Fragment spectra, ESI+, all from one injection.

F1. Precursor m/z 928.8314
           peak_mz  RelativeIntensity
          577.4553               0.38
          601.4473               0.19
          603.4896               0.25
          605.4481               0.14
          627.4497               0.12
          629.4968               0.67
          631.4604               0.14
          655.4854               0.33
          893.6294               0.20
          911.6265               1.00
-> Ion formula probably C59H110NO6+. Some main peaks are unassigned, so the spectrum may be mixed. Retention 24.5 min.

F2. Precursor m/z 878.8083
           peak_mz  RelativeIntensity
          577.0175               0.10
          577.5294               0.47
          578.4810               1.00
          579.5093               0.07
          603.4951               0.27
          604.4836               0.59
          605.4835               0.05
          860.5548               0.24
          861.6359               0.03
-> Ion formula probably C55H106NO6+. What was isolated is the M+2 isotope of that ion. Retention 24.6 min.

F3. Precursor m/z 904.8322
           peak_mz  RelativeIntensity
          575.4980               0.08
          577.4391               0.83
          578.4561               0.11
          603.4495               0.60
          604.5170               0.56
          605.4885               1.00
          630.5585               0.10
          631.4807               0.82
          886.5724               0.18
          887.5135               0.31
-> Ion formula probably C57H110NO6+. This scan alone may not settle the call. Some main peaks are unassigned, so the spectrum may be mixed. Retention 24.7 min.

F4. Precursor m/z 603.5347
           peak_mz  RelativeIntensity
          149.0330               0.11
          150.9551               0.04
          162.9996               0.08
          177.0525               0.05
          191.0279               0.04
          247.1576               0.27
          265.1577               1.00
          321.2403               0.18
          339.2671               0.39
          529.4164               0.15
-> Ion formula probably C39H71O4+. Retention 24.8 min.

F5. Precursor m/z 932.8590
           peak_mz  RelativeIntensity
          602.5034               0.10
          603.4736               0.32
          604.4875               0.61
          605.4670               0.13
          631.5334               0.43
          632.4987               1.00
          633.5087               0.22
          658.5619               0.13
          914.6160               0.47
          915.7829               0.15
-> Ion formula probably C59H114NO6+. This scan alone may not settle the call. Some main peaks are unassigned, so the spectrum may be mixed. Retention 24.9 min.

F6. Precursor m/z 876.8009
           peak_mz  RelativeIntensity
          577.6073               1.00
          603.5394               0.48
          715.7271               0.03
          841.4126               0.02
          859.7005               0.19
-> Ion formula probably C55H106NO6+. Retention 25.3 min.

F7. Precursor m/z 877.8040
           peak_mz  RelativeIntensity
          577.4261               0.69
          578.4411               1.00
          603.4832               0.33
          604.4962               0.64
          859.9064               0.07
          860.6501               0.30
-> Ion formula probably C55H106NO6+. What was isolated is the M+1 isotope of that ion. Retention 25.4 min.

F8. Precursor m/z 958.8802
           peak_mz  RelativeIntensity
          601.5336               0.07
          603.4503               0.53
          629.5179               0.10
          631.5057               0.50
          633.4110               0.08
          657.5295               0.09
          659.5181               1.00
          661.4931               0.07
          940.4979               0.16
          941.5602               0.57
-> Ion formula probably C61H116NO6+. Some main peaks are unassigned, so the spectrum may be mixed. Retention 25.5 min.

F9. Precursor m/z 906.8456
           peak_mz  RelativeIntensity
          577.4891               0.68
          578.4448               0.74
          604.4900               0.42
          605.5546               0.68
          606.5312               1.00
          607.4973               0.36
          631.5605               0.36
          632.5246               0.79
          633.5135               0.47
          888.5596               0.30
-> Ion formula probably C57H112NO6+. Some main peaks are unassigned, so the spectrum may be mixed. Retention 25.5 min.

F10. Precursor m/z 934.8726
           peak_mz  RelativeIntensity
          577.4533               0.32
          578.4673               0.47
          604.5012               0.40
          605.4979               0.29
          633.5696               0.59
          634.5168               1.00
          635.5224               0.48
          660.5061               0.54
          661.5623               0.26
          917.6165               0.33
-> Ion formula probably C59H116NO6+. This scan alone may not settle the call. Some main peaks are unassigned, so the spectrum may be mixed. Retention 25.6 min.

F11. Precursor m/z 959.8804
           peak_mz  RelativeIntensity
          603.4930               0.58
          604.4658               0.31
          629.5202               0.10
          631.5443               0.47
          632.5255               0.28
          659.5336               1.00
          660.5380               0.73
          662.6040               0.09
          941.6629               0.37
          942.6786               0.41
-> Ion formula probably C61H116NO6+. What was isolated is the M+1 isotope of that ion. Retention 25.6 min.

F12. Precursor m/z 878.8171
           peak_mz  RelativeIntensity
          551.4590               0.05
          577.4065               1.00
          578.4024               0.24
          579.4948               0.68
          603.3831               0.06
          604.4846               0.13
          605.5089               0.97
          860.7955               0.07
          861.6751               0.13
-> Ion formula probably C55H108NO6+. Some main peaks are unassigned, so the spectrum may be mixed. Retention 25.6 min.

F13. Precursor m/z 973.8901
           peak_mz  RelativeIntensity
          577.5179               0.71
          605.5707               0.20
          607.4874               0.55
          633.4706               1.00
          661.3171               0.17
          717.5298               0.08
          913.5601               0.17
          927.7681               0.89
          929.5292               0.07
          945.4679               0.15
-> Ion formula probably C61H117N2O6+. This ion alone may not settle the call. Some main peaks are unassigned, so the spectrum may be mixed. Retention 25.7 min.

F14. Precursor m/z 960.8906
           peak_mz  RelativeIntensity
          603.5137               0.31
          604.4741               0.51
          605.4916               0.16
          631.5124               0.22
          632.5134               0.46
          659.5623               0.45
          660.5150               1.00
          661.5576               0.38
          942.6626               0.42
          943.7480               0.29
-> Ion formula probably C61H118NO6+. This scan alone may not settle the call. Some main peaks are unassigned, so the spectrum may be mixed. Retention 25.8 min.

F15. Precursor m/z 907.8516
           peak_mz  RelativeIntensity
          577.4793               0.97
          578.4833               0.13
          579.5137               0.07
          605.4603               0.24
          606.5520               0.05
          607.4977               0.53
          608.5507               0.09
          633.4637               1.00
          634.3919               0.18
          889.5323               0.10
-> Ion formula probably C57H112NO6+. What was isolated is the M+1 isotope of that ion. Retention 26.0 min.

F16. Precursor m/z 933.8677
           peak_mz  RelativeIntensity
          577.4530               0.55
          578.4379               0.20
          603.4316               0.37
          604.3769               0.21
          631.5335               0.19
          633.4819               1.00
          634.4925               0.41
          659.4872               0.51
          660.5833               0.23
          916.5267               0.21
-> Ion formula probably C59H114NO6+. What was isolated is the M+1 isotope of that ion. Retention 26.0 min.

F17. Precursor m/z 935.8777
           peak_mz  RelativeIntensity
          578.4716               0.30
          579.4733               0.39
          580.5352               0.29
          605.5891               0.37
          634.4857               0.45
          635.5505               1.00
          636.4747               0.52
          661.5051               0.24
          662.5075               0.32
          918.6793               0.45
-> Ion formula probably C58H115N2O6+. This ion alone may not settle the call. Some main peaks are unassigned, so the spectrum may be mixed. Retention 26.1 min.

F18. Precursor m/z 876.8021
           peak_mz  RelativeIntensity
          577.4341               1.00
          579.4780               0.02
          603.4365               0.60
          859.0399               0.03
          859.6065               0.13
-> Ion formula probably C55H106NO6+. This scan alone may not settle the call. Some main peaks are unassigned, so the spectrum may be mixed. Retention 26.4 min.

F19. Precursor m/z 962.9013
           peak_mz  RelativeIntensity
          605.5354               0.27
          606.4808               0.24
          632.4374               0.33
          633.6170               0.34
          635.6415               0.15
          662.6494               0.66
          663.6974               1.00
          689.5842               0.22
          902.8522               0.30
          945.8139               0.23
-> Ion formula probably C61H118NO6+. What was isolated is the M+2 isotope of that ion. Estimated probability 0.66. Retention 26.6 min.

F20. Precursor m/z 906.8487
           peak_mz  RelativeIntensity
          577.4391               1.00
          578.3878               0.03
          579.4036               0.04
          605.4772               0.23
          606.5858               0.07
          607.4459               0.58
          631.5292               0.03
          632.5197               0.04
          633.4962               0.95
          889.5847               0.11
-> Ion formula probably C57H112NO6+. This scan alone may not settle the call. Some main peaks are unassigned, so the spectrum may be mixed. Retention 26.6 min.

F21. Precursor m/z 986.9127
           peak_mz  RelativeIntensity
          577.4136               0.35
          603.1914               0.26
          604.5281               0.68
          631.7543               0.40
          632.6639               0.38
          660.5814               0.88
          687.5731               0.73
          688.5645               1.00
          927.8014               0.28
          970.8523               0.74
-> Ion formula probably C63H120NO6+. Some main peaks are unassigned, so the spectrum may be mixed. Retention 26.8 min.

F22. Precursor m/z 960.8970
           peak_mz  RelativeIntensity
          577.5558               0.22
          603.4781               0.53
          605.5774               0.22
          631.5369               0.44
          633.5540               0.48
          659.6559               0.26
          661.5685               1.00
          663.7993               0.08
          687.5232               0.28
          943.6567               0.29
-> Ion formula probably C61H118NO6+. Some main peaks are unassigned, so the spectrum may be mixed. Retention 27.0 min.

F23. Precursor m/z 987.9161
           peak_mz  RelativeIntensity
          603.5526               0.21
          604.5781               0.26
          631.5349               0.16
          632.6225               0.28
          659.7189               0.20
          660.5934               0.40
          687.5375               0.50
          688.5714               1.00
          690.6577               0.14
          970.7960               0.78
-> Ion formula probably C63H120NO6+. What was isolated is the M+1 isotope of that ion. Retention 27.1 min.

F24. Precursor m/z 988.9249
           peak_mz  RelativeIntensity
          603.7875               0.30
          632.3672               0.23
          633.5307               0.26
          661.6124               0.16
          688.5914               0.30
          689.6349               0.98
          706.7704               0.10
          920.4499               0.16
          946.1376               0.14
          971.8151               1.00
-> Ion formula probably C63H122NO6+. Some main peaks are unassigned, so the spectrum may be mixed. Retention 27.3 min.

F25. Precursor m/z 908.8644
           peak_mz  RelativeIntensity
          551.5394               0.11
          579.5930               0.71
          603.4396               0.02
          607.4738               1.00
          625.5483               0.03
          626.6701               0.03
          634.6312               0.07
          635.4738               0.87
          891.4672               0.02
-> Ion formula probably C57H114NO6+. Some main peaks are unassigned, so the spectrum may be mixed. Retention 27.4 min.

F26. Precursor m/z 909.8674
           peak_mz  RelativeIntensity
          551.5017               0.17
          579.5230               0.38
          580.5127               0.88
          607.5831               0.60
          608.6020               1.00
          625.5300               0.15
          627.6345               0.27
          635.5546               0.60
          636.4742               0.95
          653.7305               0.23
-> Ion formula probably C57H114NO6+. What was isolated is the M+1 isotope of that ion. Retention 27.5 min.

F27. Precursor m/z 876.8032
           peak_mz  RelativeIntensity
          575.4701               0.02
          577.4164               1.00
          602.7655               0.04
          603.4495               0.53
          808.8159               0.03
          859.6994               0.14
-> Ion formula probably C55H106NO6+. Some main peaks are unassigned, so the spectrum may be mixed. Retention 27.6 min.

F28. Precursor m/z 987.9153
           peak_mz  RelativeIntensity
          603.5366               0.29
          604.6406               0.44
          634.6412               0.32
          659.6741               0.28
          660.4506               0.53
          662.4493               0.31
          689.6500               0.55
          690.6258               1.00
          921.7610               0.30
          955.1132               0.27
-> Ion formula probably C63H120NO6+. What was isolated is the M+1 isotope of that ion. Retention 27.6 min.

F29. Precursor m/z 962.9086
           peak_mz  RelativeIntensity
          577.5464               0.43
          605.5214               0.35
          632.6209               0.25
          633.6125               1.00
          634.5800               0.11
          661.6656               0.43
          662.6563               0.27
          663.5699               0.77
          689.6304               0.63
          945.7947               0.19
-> Ion formula probably C61H120NO6+. Estimated probability 0.74. Retention 27.7 min.
Peak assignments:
  m/z 634.5800 C40H76NO4+
  m/z 633.6125 C42H81O3+

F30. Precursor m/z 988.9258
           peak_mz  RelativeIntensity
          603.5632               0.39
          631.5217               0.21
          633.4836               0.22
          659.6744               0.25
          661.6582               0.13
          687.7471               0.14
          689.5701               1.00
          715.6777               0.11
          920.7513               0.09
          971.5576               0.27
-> Ion formula probably C63H122NO6+. Some main peaks are unassigned, so the spectrum may be mixed. Retention 27.9 min.

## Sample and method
Organism or sample type: Mus musculus
Instrument: LTQ-FT Thermo Scientific
Run details: genotype: wild type; treatment: fed high-fat diet; method: TG positive mode LC-MS, LTQ ion trap; material: hepatocyte lipid droplets
Dataset: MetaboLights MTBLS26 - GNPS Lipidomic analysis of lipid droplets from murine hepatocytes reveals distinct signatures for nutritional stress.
